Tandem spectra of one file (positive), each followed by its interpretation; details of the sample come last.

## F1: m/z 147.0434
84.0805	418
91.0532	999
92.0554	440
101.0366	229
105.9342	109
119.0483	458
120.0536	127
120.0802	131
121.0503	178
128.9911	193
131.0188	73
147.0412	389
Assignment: Losses from the precursor: CO to 119.0483, CH2O2 to 101.0366. Small ions: 84.0805 C5H10N+. Often a marker: 84.0805 (lysine or pipecolate immonium); isomers are possible. Retention 132 s.

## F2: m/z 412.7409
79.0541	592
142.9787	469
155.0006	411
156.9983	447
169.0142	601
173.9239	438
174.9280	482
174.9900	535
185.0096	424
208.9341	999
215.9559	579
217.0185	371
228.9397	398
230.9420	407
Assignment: Small ions: 79.0541 C6H7+. Retention 529 s.

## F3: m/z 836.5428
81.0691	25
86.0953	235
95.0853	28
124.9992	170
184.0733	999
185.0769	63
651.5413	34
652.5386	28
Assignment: Best ion formula, uncertain: C44H80NNaO10P+. This ion alone may not settle the call. Estimated probability 0.83. Retention 540 s.
Peaks:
  86.0953 C5H12N+

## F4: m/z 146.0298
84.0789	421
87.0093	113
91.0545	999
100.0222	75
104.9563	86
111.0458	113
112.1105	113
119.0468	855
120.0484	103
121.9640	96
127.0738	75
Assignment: No annotation. Retention 131 s.

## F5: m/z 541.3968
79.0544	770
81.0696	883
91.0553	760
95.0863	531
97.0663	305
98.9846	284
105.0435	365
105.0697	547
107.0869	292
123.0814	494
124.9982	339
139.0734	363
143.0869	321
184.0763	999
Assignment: Small ions: 105.0697 C8H9+, 95.0863 C7H11+, 81.0696 C6H9+, 79.0544 C6H7+. Retention 160 s.

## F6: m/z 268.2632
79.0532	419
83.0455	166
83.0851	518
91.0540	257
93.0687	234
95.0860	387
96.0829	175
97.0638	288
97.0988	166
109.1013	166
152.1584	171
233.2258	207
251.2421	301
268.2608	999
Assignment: Ion formula C17H34NO+; adduct and structure open. Retention 217 s.

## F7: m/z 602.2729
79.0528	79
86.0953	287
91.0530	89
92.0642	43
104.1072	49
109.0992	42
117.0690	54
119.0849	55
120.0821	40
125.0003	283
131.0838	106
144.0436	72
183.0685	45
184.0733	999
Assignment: Small ions: 119.0849 C9H11+, 86.0953 C5H12N+. Retention 170 s.

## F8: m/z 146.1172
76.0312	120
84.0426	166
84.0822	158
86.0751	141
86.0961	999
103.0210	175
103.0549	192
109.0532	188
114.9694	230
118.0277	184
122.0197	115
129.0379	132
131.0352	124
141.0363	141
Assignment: Ion formula C7H16NO2+; adduct and structure open. Some main peaks are unassigned, so the spectrum may be mixed. Retention 135 s.

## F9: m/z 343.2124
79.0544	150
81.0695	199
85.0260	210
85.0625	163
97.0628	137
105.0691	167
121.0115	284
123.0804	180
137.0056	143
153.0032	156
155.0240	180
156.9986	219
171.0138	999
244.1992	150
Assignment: Small ions: 105.0691 C8H9+, 81.0695 C6H9+, 79.0544 C6H7+. Retention 160 s.

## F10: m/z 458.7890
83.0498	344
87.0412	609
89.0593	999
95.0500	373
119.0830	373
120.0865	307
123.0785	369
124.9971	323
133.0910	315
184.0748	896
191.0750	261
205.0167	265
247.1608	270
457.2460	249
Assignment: Small ions: 95.0500 C6H7O+, 89.0593 C4H9O2+, 83.0498 C5H7O+. Often a marker: 89.0593 (polyethylene glycol unit); isomers are possible. Retention 141 s.

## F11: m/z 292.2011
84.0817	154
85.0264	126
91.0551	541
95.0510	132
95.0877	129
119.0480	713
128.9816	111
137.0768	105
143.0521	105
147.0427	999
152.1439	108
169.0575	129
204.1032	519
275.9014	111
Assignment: Formula candidates: C16H26N3O2+ (score 0.76, explains 49%). The first would be C16H25N3O2 as [M+H]+. Assuming C16H26N3O2+: fragment formulas: 152.1439 C10H18N+, 147.0427 C9H7O2+, 119.0480 C8H7O+, 91.0551 C7H7+, 84.0817 C5H10N+. Retention 131 s.

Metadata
Organism: Mus musculus
Instrument: maXis
Material: heart tissue
Health: uninfected control
Dataset: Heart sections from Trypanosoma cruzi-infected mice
